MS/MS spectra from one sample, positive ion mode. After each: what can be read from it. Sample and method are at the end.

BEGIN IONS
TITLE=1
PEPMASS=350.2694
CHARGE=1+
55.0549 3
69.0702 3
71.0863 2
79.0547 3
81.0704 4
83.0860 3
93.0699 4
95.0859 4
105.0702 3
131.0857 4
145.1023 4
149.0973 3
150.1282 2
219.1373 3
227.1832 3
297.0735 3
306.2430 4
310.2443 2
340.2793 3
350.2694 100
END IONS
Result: Ion formula probably C21H36NO3+. RT = 4.5 min

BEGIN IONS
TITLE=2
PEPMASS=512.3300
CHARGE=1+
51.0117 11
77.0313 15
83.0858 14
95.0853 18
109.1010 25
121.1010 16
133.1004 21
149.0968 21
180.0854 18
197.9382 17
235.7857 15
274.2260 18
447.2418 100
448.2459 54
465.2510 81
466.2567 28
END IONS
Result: Low-mass fragments fit 149.0968 C10H13O+, 133.1004 C10H13+, 121.1010 C9H13+, 109.1010 C8H13+, 95.0853 C7H11+, 83.0858 C6H11+. RT = 5.4 min

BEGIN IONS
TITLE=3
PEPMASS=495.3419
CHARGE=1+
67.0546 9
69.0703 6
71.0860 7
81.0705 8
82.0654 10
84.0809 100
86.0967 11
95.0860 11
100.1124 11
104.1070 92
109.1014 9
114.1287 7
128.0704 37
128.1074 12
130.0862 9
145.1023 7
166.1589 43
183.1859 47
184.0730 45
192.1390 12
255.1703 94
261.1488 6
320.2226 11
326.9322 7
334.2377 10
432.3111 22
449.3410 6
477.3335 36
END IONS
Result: Formula candidates: C27H47N2O6+ 0.85. The first would be C27H46N2O6 as [M+H]+. Precursor loses H2O to 477.3335. Low-mass fragments fit 166.1589 C11H20N+, 128.1074 C7H14NO+, 104.1070 C5H14NO+, 100.1124 C6H14N+, 95.0860 C7H11+, 86.0967 C5H12N+, 84.0809 C5H10N+, 82.0654 C5H8N+. RT = 5.1 min

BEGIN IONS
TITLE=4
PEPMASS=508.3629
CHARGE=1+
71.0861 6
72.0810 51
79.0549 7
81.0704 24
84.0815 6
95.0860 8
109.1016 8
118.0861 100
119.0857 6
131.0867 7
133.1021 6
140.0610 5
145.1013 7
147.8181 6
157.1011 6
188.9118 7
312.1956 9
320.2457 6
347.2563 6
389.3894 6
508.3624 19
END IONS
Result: C29H50NO6+; most likely C29H49NO6 as [M+H]+. No structure assigned. RT = 4.8 min.
Candidates for C29H49NO6 [M+H]+, with the chance of each: CC(C)C(NC1CCC2(C)C(C1)CC(O)C1C2CC(O)C2(C)C(C(C)CCC(=O)O)CCC12)C(=O)O (in silico): 0.14; not listed: 0.86

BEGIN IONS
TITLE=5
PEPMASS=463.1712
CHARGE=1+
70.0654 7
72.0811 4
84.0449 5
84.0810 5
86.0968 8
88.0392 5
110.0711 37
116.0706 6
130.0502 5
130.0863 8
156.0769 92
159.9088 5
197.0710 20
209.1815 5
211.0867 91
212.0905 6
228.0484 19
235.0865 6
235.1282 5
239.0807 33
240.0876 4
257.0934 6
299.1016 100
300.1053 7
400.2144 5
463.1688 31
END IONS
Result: Reads as metal adduct ion. RT = 2.3 min

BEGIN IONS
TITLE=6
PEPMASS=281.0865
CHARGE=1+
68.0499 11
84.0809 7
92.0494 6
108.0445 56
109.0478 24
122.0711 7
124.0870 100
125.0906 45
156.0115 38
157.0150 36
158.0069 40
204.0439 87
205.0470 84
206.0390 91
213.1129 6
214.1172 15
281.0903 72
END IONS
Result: Low-mass fragments fit 124.0870 C6H10N3+, 122.0711 C6H8N3+, 108.0445 C6H6NO+, 92.0494 C6H6N+, 84.0809 C5H10N+, 68.0499 C4H6N+. RT = 2.4 min

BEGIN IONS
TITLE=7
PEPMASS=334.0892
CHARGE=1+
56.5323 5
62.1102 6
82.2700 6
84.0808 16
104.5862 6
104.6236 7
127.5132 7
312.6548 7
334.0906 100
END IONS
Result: Composition C14H17NNaO7+; not identified further. This ion alone may not settle the call. RT = 1.2 min

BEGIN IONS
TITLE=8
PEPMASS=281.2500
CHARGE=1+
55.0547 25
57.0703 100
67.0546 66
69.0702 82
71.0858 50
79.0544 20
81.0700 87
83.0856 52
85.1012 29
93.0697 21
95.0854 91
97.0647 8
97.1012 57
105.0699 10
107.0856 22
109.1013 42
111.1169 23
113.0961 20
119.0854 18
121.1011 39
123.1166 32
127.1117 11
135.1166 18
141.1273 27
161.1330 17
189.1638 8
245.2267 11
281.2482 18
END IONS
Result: Low-mass fragments fit 81.0700 C6H9+, 79.0544 C6H7+, 71.0858 C5H11+, 69.0702 C5H9+, 67.0546 C5H7+, 57.0703 C4H9+, 55.0547 C4H7+. RT = 8.1 min

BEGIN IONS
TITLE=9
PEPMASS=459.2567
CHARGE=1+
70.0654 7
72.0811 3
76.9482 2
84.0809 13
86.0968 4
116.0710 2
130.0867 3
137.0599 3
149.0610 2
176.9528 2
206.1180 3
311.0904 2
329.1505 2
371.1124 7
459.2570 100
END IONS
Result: Low-mass fragments fit 130.0867 C6H12NO2+, 116.0710 C5H10NO2+, 86.0968 C5H12N+, 84.0809 C5H10N+, 72.0811 C4H10N+, 70.0654 C4H8N+. RT = 3.1 min

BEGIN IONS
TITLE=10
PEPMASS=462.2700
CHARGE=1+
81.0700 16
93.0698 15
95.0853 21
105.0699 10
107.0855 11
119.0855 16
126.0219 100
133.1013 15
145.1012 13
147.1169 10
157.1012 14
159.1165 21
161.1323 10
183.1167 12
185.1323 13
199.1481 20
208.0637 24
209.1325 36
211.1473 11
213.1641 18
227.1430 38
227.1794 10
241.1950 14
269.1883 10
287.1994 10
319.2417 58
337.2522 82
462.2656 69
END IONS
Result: Ion formula probably C26H40NO4S+. RT = 5.4 min

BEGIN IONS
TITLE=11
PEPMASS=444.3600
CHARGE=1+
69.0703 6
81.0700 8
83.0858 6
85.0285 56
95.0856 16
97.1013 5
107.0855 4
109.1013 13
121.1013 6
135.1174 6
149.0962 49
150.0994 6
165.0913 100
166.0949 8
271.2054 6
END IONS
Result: Formula candidates: C25H51NO3P+ 0.13. Low-mass fragments fit 149.0962 C10H13O+, 135.1174 C10H15+, 121.1013 C9H13+, 109.1013 C8H13+, 95.0856 C7H11+, 85.0285 C4H5O2+, 83.0858 C6H11+, 81.0700 C6H9+. RT = 6.7 min

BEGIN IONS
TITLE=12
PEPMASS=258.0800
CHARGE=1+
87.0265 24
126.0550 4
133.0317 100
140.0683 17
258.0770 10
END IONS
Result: Formula candidates: C11H16NO4S+ 0.23. RT = 1.7 min

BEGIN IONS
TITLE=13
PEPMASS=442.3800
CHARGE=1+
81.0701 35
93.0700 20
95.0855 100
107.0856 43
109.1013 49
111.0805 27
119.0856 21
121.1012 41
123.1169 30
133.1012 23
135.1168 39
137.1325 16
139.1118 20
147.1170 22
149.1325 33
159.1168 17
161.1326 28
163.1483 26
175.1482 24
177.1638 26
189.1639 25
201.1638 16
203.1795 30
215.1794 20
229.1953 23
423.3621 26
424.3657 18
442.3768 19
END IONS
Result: Formula candidates: C28H48N3O+ 0.65. The first would be C28H47N3O as [M+H]+. Low-mass fragments fit 149.1325 C11H17+, 135.1168 C10H15+, 123.1169 C9H15+, 121.1012 C9H13+, 109.1013 C8H13+, 107.0856 C8H11+, 95.0855 C7H11+, 81.0701 C6H9+. RT = 7.1 min

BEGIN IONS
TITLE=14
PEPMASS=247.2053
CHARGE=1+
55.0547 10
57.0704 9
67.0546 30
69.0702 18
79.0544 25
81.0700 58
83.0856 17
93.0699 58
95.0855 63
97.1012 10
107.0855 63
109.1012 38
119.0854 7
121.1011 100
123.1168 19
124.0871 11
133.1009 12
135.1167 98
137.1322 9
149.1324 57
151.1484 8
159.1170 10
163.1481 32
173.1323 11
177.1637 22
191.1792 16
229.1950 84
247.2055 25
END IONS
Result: Composition C17H27O+; not identified further. RT = 8.0 min

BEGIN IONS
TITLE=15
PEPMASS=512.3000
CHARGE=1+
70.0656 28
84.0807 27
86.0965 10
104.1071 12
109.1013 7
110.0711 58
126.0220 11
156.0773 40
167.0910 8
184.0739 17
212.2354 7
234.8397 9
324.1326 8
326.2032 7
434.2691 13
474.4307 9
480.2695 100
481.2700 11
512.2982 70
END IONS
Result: Low-mass fragments fit 110.0711 C5H8N3+, 109.1013 C8H13+, 104.1071 C5H14NO+, 86.0965 C5H12N+, 84.0807 C5H10N+, 70.0656 C4H8N+. RT = 3.4 min

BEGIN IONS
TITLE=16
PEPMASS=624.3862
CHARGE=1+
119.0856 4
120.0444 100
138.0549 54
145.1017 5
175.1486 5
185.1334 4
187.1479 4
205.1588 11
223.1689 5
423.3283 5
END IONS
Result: C37H54NO7+; most likely C37H53NO7 as [M+H]+. No structure assigned. RT = 5.8 min

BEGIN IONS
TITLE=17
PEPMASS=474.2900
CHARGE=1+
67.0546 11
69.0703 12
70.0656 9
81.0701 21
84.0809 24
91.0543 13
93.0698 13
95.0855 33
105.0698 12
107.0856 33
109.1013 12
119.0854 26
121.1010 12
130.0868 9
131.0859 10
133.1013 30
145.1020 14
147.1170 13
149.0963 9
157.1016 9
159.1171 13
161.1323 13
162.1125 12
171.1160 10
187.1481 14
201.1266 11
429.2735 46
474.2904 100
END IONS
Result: Low-mass fragments fit 161.1323 C12H17+, 145.1020 C11H13+, 133.1013 C10H13+, 119.0854 C9H11+, 107.0856 C8H11+, 95.0855 C7H11+, 84.0809 C5H10N+, 81.0701 C6H9+. RT = 4.0 min

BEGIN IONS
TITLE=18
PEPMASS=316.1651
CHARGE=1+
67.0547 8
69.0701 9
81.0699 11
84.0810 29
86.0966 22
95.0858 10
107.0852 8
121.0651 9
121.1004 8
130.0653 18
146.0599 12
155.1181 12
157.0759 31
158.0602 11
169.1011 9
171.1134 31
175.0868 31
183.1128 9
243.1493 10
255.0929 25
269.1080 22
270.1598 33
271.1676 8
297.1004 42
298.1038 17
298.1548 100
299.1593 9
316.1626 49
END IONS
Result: Likely CC(C)CC1NC(=O)C2CC3(O)c4ccccc4NC3N2C1=O or a close isomer (C17H21N3O3, [M+H]+). RT = 3.4 min.
Candidates for C17H21N3O3 [M+H]+, with the chance of each: CC(C)CC1NC(=O)C2CC3(O)c4ccccc4NC3N2C1=O: 0.32; CCC(C)C1NC(=O)C2CC3(O)c4ccccc4NC3N2C1=O (in silico): 0.05; not listed: 0.63

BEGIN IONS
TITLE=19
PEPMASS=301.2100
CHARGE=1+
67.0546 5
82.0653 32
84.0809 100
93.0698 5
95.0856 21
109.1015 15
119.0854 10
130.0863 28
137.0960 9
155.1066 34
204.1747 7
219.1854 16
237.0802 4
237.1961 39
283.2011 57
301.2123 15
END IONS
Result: C15H29N2O4+; most likely C15H28N2O4 as [M+H]+. No structure assigned. Class: Carboxylic acids and derivatives. RT = 2.9 min

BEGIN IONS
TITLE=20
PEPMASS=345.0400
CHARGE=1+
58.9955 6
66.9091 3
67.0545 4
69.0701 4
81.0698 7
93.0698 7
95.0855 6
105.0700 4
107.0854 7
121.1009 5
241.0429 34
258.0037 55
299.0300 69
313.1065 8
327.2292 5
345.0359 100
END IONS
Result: Low-mass fragments fit 121.1009 C9H13+, 107.0854 C8H11+, 105.0700 C8H9+, 95.0855 C7H11+, 93.0698 C7H9+, 81.0698 C6H9+, 69.0701 C5H9+, 67.0545 C5H7+. RT = 5.0 min

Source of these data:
Source: Mus musculus
Instrument: Q Exactive
Study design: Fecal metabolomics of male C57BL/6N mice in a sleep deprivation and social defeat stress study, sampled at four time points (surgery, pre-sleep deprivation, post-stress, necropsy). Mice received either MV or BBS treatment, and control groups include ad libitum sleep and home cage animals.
Sample metadata: sleep: sleep deprivation; material: stool; treatment: MV; extract: methanol-water (1:1); strain: C57BL/6N; method: C18 reverse phase, positive mode, Q Exactive; time: post stress; latitude and longitude as deposited: 42.06 N, 87.67 W
Study: ONR Primary - Stool
Repository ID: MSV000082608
